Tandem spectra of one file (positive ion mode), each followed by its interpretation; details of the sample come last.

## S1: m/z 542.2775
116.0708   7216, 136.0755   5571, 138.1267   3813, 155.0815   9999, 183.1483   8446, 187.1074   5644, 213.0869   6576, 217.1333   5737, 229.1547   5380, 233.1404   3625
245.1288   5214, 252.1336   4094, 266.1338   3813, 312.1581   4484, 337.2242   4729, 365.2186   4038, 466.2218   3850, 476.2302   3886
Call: By mass alone: 116.0708 C5H10NO2+. Retention 4.7 min.

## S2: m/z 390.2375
105.0703   509 C8H9+, 110.0704   513 C5H8N3+, 120.0810   2829 C8H10N+, 130.0656   998 C9H8N+, 131.0738   375, 132.0812   4587 C9H10N+, 133.0836   621, 143.0841   610 C11H11+, 159.1046   416, 174.1270   370
188.1432   9999 C13H18N+, 189.1478   1219, 231.1490   2893 C14H19N2O+, 232.1517   698, 245.1645   1599 C15H21N2O+, 273.1601   677 C16H21N2O2+, 277.1536   5131 C15H21N2O3+, 390.2355   443 C21H32N3O4+ (precursor)
Call: Ion formula probably C21H32N3O4+. (p = 0.78). Retention 4.5 min.

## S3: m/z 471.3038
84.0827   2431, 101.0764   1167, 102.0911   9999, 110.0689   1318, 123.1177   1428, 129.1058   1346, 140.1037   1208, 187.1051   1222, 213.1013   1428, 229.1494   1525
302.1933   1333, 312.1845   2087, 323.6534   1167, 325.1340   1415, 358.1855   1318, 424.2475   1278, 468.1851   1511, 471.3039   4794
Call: By mass alone: 123.1177 C9H15+, 84.0827 C5H10N+. Commonly read as 84.0827 (lysine or pipecolate immonium), though other structures fit. Retention 4.8 min.

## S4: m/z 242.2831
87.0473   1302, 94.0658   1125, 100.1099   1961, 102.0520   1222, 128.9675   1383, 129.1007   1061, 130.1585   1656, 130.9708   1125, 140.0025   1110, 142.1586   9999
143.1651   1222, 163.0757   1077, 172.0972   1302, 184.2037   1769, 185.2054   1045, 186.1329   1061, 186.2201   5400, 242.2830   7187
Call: [M]+ of C16H36N; best candidate, uncertain: Tetrabutylammonium, CCCC[N+](CCCC)(CCCC)CCCC. Retention 4.8 min.

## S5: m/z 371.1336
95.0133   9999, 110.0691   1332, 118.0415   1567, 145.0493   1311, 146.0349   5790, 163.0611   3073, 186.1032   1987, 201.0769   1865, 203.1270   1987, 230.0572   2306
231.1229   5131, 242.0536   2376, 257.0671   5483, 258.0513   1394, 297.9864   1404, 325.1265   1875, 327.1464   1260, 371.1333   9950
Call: Ranked ion formulas (unconfirmed): C18H19N4O5+ (score 0.14, explains 89%). Mass differences fit CO2 to 327.1464, CH2O2 to 325.1265. Retention 4.8 min.

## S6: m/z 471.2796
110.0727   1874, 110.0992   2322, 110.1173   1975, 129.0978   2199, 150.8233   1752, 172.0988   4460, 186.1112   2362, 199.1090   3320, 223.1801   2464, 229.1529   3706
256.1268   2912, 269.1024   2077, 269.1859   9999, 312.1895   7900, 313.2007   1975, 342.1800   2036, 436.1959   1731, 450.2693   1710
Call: No annotation. Retention 5.0 min.

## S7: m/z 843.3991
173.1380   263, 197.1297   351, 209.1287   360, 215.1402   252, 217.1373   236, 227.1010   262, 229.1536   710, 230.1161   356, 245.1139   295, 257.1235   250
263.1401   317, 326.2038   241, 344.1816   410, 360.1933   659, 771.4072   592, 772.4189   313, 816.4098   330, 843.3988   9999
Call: Ion formula probably C41H56N8NaO10+. This ion alone may not settle the call. (p = 0.69). Retention 4.5 min.

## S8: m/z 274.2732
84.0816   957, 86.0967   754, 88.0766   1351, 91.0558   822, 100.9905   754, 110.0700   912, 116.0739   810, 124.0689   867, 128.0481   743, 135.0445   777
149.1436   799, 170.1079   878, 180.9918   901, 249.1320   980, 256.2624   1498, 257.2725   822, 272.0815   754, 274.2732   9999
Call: Ion formula probably C16H36NO2+. Retention 5.3 min.

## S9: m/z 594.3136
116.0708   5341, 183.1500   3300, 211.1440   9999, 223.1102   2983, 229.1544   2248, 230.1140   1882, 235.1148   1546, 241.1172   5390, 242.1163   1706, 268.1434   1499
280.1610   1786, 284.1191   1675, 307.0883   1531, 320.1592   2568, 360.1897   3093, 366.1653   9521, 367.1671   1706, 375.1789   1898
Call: By mass alone: 116.0708 C5H10NO2+. Retention 4.7 min.

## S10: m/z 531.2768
120.0779   2849, 127.0871   1501 C6H11N2O+, 130.0638   1617, 155.0827   2695, 156.0765   1745 C6H10N3O2+, 181.0960   1694, 195.1149   1476, 229.1530   2812, 244.1292   1412, 273.1328   1476
280.1461   1899 C17H18N3O+, 321.1401   2143, 388.2177   2502, 418.1931   5224, 419.1941   2246, 434.2235   3889 C20H33N3NaO6+ loss of C5H7NO, 435.2246   1438, 531.2770   9999 C25H40N4NaO7+ (precursor)
Call: C25H40N4NaO7+; most likely C25H40N4O7 as [M+Na]+. No structure assigned. A better scan would help confirm this. (p = 0.79). Retention 4.7 min.

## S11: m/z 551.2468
110.0736   1821, 120.0798   1704, 129.1032   2193 C6H13N2O+, 136.0768   3144 C8H10NO+, 183.1470   2086 C8H20N2NaO+, 194.0881   1420 C7H13N3NaO2+, 197.1299   1538, 201.1202   1694 C7H18N2NaO3+, 207.1207   1557, 229.1551   5908
251.1360   2429, 323.0976   2605, 337.2228   2203, 383.2343   1410, 420.1465   3506, 438.1609   6249 C21H25N3NaO6+, 533.2338   3427 C27H34N4NaO6+ loss of H2O, 551.2479   9999 C27H36N4NaO7+ (precursor)
Call: C27H36N4NaO7+; most likely C27H36N4O7 as [M+Na]+. No structure assigned. A better scan would help confirm this. (p = 0.78). Retention 4.5 min.

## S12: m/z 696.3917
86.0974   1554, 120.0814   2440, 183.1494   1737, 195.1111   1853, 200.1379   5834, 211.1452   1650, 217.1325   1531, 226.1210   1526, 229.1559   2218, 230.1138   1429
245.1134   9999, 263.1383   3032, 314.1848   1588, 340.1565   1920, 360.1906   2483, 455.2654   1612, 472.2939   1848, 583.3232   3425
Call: By mass alone: 86.0974 C5H12N+. Commonly read as 86.0974 (leucine or isoleucine immonium), though other structures fit. Retention 4.4 min.

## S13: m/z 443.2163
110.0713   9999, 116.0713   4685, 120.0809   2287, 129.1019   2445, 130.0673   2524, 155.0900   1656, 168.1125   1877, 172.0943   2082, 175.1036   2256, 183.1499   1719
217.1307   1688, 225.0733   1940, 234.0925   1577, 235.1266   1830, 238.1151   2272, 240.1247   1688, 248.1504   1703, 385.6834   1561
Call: By mass alone: 116.0713 C5H10NO2+. Retention 4.5 min.

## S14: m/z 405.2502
97.0661   2135 C6H9O+, 110.0762   1067, 119.0482   1162, 120.0816   1284 C8H10N+, 129.1070   1581, 130.0847   1959 C6H12NO2+, 136.1138   1041 C9H14N+, 158.0584   1135, 199.0933   1284, 212.0886   1770
214.1183   9999 C12H17NNaO+, 215.1244   1216, 233.0730   2270, 270.1524   986, 298.2265   1391, 328.1068   1014, 340.2134   1351, 341.2412   1014
Call: C24H34N2NaO2+; most likely C12H17NO as [2M+Na]+. No structure assigned. This ion alone may not settle the call. (p = 0.75). Retention 4.9 min.

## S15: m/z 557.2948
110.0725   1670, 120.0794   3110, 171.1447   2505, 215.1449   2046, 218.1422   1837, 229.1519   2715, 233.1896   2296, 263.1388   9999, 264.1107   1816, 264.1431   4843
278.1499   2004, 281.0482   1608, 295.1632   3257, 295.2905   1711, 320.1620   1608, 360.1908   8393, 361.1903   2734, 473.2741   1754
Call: Mass differences fit C12H20O10 to 233.1896. Retention 5.1 min.

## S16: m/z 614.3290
116.0705   760 C5H10NO2+, 166.0616   661 C7H8N3O2+, 176.0452   483 C8H6N3O2+, 183.1487   4177 C10H19N2O+, 184.1518   900, 194.0556   622 C8H8N3O3+, 211.1439   4033 C11H19N2O2+, 212.1477   454, 229.1537   878 C11H21N2O3+, 261.1342   9999
262.1371   1789, 263.1430   330, 289.1296   4052, 290.1342   803, 326.2067   1125, 386.1795   960
Call: Ion formula probably C30H44N7O7+. (p = 0.57). Retention 4.5 min.

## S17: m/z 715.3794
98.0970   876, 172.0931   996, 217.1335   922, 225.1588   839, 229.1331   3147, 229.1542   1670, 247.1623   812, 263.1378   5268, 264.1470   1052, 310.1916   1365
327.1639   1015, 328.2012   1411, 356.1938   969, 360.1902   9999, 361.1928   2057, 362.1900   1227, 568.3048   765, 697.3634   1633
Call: By mass alone: 98.0970 C6H12N+. Retention 5.0 min.

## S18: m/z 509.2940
110.0719   5180 C5H8N3+, 116.0684   3010, 129.1006   2442 C6H13N2O+, 136.0749   2822 C8H10NO+, 156.0742   4043, 156.1030   3747 C8H14NO2+, 183.1478   4736 C10H19N2O+, 195.1177   2546 C15H15+, 211.1421   2905, 217.1337   3032 C13H17N2O+
221.0938   2442, 229.1551   7221 C11H21N2O3+, 233.1111   2379 C9H17N2O5+, 239.1351   3051 C7H19N4O5+, 255.1140   2863 C15H15N2O2+, 281.1483   9999, 326.2049   2505, 377.1399   2527
Call: C25H41N4O7+; most likely C25H40N4O7 as [M+H]+. No structure assigned. A better scan would help confirm this. (p = 0.80). Retention 4.7 min.

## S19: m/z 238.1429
79.0588   644, 91.0542   831 C7H7+, 107.0759   806, 108.0793   893 C7H10N+, 109.0662   998 C7H9O+, 109.1009   793 C8H13+, 110.0667   626, 119.0849   911 C9H11+, 121.0875   632 C5H13O3+, 125.0894   651
136.1132   2473 C9H14N+, 148.0752   1847 C9H10NO+ loss of C4H10O2, 149.0820   750, 162.0926   1116 C10H12NO+ loss of C3H8O2, 172.0997   1345, 178.1216   9999 C11H16NO+ loss of C2H4O2, 179.1284   1209, 238.1450   1531 C13H20NO3+ (precursor)
Call: Ion formula probably C13H20NO3+. (p = 0.54). Retention 5.1 min.

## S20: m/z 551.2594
84.0463   1804 C4H6NO+, 98.0615   1704 C5H8NO+, 129.1030   1880 C6H13N2O+, 130.0511   1040 C5H8NO3+, 213.0616   1404 C7H9N4O4+, 229.1518   2507, 235.1156   1015, 244.1255   1190 C5H18N5O6+, 245.1245   1203 C9H17N4O4+, 253.0851   1366
268.1662   1090 C13H22N3O3+, 280.1436   9999, 281.1474   1992, 296.0996   1165 C11H14N5O5+, 308.1373   3220, 309.1419   1867, 326.1961   1428, 494.5596   1040
Call: C28H35N6O6+; most likely C28H34N6O6 as [M+H]+. No structure assigned. A better scan would help confirm this. (p = 0.88). Retention 5.2 min.

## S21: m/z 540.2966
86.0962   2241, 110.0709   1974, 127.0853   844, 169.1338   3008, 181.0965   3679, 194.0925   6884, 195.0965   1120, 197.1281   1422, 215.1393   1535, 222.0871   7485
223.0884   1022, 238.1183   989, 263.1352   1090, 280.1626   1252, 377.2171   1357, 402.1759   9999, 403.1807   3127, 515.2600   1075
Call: By mass alone: 86.0962 C5H12N+. Commonly read as 86.0962 (leucine or isoleucine immonium), though other structures fit. Retention 4.7 min.

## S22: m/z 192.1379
90.9628   475, 91.0546   6425 C7H7+, 92.0568   842, 92.9720   482, 96.9290   583, 105.0721   770, 107.0473   655 C7H7O+ loss of C5H11N, 107.0752   539, 108.0875   590, 109.0650   1122 C7H9O+ loss of C5H9N
118.0664   870 C8H8N+ loss of C4H10O, 119.0492   9999 C8H7O+ loss of C4H11N, 120.0517   1496, 124.0335   590, 134.0628   734, 150.0887   698, 152.1027   547, 192.1380   1661 C12H18NO+ (precursor)
Call: Composition C12H18NO+; not identified further. A better scan would help confirm this. (p = 0.97). Retention 4.8 min.

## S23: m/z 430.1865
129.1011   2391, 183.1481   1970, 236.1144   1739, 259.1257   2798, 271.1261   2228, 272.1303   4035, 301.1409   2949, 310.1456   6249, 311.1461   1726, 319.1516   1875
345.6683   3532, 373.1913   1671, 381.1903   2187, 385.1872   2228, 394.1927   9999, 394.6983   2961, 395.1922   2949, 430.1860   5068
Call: Mass differences fit C5H7NO3 to 301.1409. Retention 4.6 min.

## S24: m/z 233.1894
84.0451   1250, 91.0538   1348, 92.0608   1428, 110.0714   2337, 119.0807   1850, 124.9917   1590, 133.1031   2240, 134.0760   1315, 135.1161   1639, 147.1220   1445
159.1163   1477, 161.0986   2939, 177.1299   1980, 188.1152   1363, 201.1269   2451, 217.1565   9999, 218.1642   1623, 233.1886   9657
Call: Ion formula probably C16H25O+. Retention 5.2 min.

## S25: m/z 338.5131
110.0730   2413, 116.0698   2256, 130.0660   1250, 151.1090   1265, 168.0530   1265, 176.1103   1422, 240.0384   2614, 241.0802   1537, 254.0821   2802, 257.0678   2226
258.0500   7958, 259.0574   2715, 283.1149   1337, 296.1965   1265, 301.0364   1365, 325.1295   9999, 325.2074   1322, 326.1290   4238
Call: By mass alone: 116.0698 C5H10NO2+. Retention 5.3 min.

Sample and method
Source given for the study: environmental samples
MS platform: maXis
Preparation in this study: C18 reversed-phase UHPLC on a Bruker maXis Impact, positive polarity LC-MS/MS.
Setting: cave
Material: bacterial isolate
Data set: Cave Bacteria Metabolic Profiling
